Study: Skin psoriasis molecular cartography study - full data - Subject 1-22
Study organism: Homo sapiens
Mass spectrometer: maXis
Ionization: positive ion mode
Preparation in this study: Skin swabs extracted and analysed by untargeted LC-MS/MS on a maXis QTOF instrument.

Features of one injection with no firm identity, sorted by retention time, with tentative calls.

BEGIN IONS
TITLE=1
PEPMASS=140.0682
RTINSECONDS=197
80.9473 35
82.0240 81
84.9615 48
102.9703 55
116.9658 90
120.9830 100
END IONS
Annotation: Best ion formula, uncertain: C5H11NNaO2+. This ion alone may not settle the call. Much of the strong signal is not assigned to this ion.

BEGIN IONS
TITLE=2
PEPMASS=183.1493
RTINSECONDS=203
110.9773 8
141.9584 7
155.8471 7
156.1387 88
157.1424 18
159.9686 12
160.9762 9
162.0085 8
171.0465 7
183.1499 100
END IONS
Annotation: Best ion formula, uncertain: C10H19N2O+.
Fragment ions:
- 156.1387 = C9H18NO+
- 183.1499 = precursor

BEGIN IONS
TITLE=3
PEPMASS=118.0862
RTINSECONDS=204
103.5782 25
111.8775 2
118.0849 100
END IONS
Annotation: Best ion formula, uncertain: C5H12NO2+. A better scan would help confirm this.
